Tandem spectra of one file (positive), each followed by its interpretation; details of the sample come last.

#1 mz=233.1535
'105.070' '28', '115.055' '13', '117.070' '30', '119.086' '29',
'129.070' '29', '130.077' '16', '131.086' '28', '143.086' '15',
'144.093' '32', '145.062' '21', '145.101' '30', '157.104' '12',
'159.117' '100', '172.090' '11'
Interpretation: C15H21O2+; most likely C15H20O2 as [M+H]+. No structure assigned. Retention 298 s.
Peak assignments: 105.070: C8H9+; 115.055: C9H7+; 117.070: C9H9+; 119.086: C9H11+; 129.070: C10H9+; 130.077: C10H10+•; 131.086: C10H11+; 143.086: C11H11+; 144.093: C11H12+•; 145.101: C11H13+; 159.117: C12H15+

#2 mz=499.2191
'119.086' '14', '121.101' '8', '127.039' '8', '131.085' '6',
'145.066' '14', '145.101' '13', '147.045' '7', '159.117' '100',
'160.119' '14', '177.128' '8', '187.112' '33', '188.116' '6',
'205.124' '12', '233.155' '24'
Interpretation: Best ion formula, uncertain: C24H35O11+. Retention 298 s.
Peak assignments: 119.086: C9H11+; 121.101: C9H13+; 127.039: C6H7O3+; 131.085: C10H11+; 145.066: C10H9O+; 145.101: C11H13+; 147.045: C9H7O2+; 159.117: C12H15+; 177.128: C12H17O+; 187.112: C13H15O+; 233.155: C15H21O2+

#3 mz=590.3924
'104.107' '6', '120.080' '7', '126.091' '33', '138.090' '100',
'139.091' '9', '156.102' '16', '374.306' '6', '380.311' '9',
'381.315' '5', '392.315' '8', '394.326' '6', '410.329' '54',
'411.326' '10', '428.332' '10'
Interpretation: Losses from the precursor: C6H12O6 to 410.329. Fragments with one fitting formula: 156.102 C8H14NO2+, 126.091 C7H12NO+, 104.107 C5H14NO+. Formula: undetermined. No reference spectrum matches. Retention 410 s.

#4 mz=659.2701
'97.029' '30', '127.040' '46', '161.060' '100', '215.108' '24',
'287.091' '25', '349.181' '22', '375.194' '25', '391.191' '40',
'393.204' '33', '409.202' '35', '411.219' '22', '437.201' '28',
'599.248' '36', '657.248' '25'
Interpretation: C34H43O13+; most likely C34H42O13 as [M+H]+. No structure assigned. Retention 300 s.
Peak assignments: 97.029: C5H5O2+; 127.040: C6H7O3+; 161.060: C10H9O2+; 215.108: C14H15O2+; 287.091: C16H15O5+; 349.181: C23H25O3+; 391.191: C25H27O4+; 409.202: C25H29O5+; 437.201: C19H33O11+; 599.248: C32H39O11+

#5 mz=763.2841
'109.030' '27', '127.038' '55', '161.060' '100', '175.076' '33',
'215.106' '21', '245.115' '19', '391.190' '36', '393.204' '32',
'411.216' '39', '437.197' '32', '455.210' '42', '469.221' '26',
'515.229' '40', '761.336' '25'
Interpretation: C37H47O17+; most likely C37H46O17 as [M+H]+. No structure assigned. Retention 314 s.
Peak assignments: 161.060: C10H9O2+; 175.076: C11H11O2+; 391.190: C25H27O4+; 411.216: C25H31O5+; 437.197: C26H29O6+; 469.221: C27H33O7+; 515.229: C28H35O9+

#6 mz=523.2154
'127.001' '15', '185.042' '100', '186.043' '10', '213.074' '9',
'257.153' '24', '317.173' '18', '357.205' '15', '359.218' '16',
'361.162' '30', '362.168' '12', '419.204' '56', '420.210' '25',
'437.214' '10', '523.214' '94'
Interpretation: Best ion formula, uncertain: C24H36NaO11+. Retention 330 s.
Peak assignments: 127.001: C3H4NaO4+; 185.042: C6H10NaO5+; 213.074: C8H14NaO5+; 257.153: C17H21O2+; 317.173: C17H26NaO4+; 359.218: C20H32NaO4+; 361.162: C18H26NaO6+; 419.204: C21H32NaO7+; 437.214: C21H34NaO8+; 523.214: C24H36NaO11+ (precursor)

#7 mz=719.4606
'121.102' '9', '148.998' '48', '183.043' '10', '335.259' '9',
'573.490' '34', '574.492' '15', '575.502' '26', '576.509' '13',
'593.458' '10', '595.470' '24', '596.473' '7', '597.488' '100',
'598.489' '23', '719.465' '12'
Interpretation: Best ion formula, uncertain: C39H69NaO8P+. Retention 641 s.
Structure candidates for C39H69O8P [M+Na]+, most likely first: 30% CCC=CCC=CCC=CCCCCCCCC(=O)OC(COC(=O)CCCCCCCC=CCCCCCC)COP(=O)(O)OCC; 70% none of these
Peak assignments: 148.998: C2H7NaO4P+; 335.259: C21H35O3+; 573.490: C37H65O4+; 595.470: C37H64NaO4+; 597.488: C37H66NaO4+; 719.465: C39H69NaO8P+ (precursor)

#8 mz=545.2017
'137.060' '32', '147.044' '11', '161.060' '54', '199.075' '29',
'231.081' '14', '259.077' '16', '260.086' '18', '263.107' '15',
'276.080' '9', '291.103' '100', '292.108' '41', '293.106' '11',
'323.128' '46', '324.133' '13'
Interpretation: The ion is C28H33O11+. Likely class: 2-arylbenzofuran flavonoids. Retention 319 s.
Peak assignments: 137.060: C8H9O2+; 147.044: C9H7O2+; 161.060: C10H9O2+; 199.075: C13H11O2+; 231.081: C17H11O+; 259.077: C18H11O2+; 263.107: C18H15O2+; 323.128: C20H19O4+

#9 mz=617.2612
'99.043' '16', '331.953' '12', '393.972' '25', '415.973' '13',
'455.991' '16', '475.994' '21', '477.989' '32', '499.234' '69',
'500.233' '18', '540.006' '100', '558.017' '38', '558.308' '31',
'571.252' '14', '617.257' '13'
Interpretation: Best ion formula, uncertain: C33H37N4O8+. A better scan would help confirm this. Much of the strong signal is not assigned to this ion. Retention 304 s.

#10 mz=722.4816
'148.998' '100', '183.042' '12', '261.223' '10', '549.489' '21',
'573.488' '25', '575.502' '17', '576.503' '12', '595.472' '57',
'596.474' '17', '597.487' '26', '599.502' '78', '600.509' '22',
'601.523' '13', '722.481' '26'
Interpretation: C39H71NaO8P+; most likely C39H71O8P as [M+Na]+. No structure assigned. The selected precursor is its M+1 isotope peak. Retention 590 s.

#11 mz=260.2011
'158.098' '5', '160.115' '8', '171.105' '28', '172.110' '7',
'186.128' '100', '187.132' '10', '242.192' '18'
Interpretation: Formula candidates: C17H26NO+ (43% of fragment height). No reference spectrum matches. Retention 347 s.

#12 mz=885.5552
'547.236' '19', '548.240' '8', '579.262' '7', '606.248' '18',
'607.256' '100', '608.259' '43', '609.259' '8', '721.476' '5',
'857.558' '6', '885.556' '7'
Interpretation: C55H73N4O6+; most likely C55H72N4O6 as [M+H]+. No structure assigned. Retention 632 s.
Structure candidates for C55H72N4O6 [M+H]+, most likely first: 30% C=CC1=C(C)C2=NC1=CC1=NC(=C(CC)C1=CO)C=c1[nH]c3c(c1C)C(=O)C(C(=O)OC)C=3C1=NC(=C2)C(C)C1CCC(=O)OCC=C(C)CCCC(C)CCCC(C)CCCC(C)C; 7% C=CC1=C(C)C2=NC1=CC1=NC(=CC3=NC4=C(C5=NC(=C2)C(C)C5CCC(=O)OCC=C(C)CCCC(C)CCCC(C)CCCC(C)C)C(O)(C(=O)OC)C(=O)C4=C3C)C(CC)=C1C; 4% C=CC1=C2C=C3N=C(C=c4[nH]c5c(c4C)C(=O)C(C(=O)OC)C=5C4=NC(=CC(=N2)C1=CO)C(C)C4CCC(=O)OCC=C(C)CCCC(C)CCCC(C)CCCC(C)C)C(CC)=C3C; 59% none of these
Peak assignments: 547.236: C33H31N4O4+; 606.248: C35H34N4O6+•; 607.256: C35H35N4O6+; 721.476: C50H61N2O2+; 857.558: C54H73N4O5+; 885.556: C55H73N4O6+ (precursor)

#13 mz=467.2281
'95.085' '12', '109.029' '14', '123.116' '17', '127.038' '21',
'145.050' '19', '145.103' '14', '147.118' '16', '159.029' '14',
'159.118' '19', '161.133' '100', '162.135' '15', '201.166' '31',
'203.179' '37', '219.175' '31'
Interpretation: Best ion formula, uncertain: C24H35O9+. The call may need more than this one scan. Retention 314 s.
Peak assignments: 95.085: C7H11+; 109.029: C6H5O2+; 123.116: C9H15+; 145.050: C6H9O4+; 159.029: C6H7O5+; 161.133: C12H17+; 203.179: C15H23+; 219.175: C15H23O+

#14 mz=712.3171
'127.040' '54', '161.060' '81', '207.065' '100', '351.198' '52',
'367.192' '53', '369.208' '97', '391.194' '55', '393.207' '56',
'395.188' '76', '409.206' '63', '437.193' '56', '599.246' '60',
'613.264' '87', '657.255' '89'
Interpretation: Best ion formula, uncertain: C34H50NO15+. Retention 309 s.
Peak assignments: 127.040: C6H7O3+; 161.060: C10H9O2+; 207.065: C11H11O4+; 351.198: C26H25N+•; 367.192: C23H27O4+; 369.208: C26H27NO+•; 391.194: C28H25NO+•; 393.207: C25H29O4+; 409.206: C18H33O10+; 613.264: C33H41O11+

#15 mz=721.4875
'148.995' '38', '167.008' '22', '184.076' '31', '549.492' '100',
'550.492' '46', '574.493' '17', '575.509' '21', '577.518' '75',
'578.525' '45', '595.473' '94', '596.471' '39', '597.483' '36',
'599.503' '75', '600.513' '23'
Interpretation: Formula: undetermined. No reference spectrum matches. Retention 505 s.

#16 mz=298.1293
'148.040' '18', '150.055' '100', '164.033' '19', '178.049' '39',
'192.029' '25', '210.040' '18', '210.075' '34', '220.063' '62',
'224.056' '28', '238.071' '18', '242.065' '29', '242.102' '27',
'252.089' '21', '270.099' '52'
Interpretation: Best ion formula, uncertain: C14H20NO6+. Retention 344 s.
Structure candidates for C14H19NO6 [M+H]+, most likely first: 21% CCOC(=O)C1=C(C)NC(C)=C(C(=O)OCC)C1C(=O)O; 8% CCOC(=O)CCc1c(C(=O)O)[nH]c(C(=O)OCC)c1C; 4% CCOC(=O)CCc1c(C(=O)OCC)[nH]c(C)c1C(=O)O; 4% CCOC(=O)C1C(C(=O)OC)=C(C)NC(C)=C1C(=O)OC; 63% none of these
Peak assignments: 148.040: C8H6NO2+; 150.055: C8H8NO2+; 178.049: C9H8NO3+; 210.040: C9H8NO5+; 224.056: C10H10NO5+; 238.071: C11H12NO5+; 242.065: C10H12NO6+; 242.102: C11H16NO5+

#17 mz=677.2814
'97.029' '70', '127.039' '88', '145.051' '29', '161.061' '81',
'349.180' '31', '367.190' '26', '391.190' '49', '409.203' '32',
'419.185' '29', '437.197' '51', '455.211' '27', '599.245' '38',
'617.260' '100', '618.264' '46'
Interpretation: C34H45O14+; most likely C34H44O14 as [M+H]+. No structure assigned. Retention 301 s.
Peak assignments: 97.029: C5H5O2+; 127.039: C6H7O3+; 349.180: C23H25O3+; 367.190: C23H27O4+; 391.190: C25H27O4+; 419.185: C26H27O5+; 437.197: C26H29O6+; 617.260: C32H41O12+

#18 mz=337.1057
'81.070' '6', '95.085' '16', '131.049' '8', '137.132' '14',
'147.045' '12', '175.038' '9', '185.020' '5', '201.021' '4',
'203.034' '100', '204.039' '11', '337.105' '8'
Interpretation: Fragments with one fitting formula: 137.132 C10H17+, 81.070 C6H9+. Formula: undetermined. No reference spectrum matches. Retention 459 s.

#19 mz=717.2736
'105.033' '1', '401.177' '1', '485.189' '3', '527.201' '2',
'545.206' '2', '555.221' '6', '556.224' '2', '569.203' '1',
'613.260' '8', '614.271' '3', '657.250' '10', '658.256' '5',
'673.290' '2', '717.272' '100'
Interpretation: C34H46NaO15+; most likely C34H46O15 as [M+Na]+. No structure assigned. Retention 308 s.
Structure candidates for C34H46O15 [M+Na]+, most likely first: 20% Nomilin glucoside, CC(=O)OC1CC(=O)OC(C)(C)C2CC(=O)C3(C)C(CCC(C)(C(OC4OC(CO)C(O)C(O)C4O)c4ccoc4)C34OC4C(=O)O)C12C; 7% CC(=O)OC(CC(=O)O)C1(C)C(C(C)(C)OC2OC(CO)C(O)C(O)C2O)CC(=O)C2(C)C1CCC1(C)C(c3ccoc3)OC(=O)C3OC312; 73% none of these
Peak assignments: 105.033: C7H5O+; 401.177: C17H30NaO9+; 485.189: C19H33O14+; 555.221: C28H36NaO10+; 613.260: C31H42NaO11+; 657.250: C32H42NaO13+; 717.272: C34H46NaO15+ (precursor)

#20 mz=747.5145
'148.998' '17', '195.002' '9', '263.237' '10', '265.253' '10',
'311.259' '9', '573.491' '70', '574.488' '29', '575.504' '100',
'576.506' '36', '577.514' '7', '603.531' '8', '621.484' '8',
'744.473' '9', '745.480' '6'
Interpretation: C40H76O10P+; most likely C40H75O10P as [M+H]+. No structure assigned. A better scan would help confirm this. Retention 521 s.
Peak assignments: 263.237: C18H31O+; 265.253: C18H33O+; 311.259: C19H35O3+; 575.504: C37H67O4+; 621.484: C34H70O7P+

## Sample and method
Source given for the study: food metagenome
Acquired on: maXis
Run details: extract: ethanol; method: C18 RP-UHPLC, Bruker maXis Impact Q-TOF, positive mode LC-MS/MS; material: food and beverage
Title: Global Foodomics dataset 3500
Tags: food
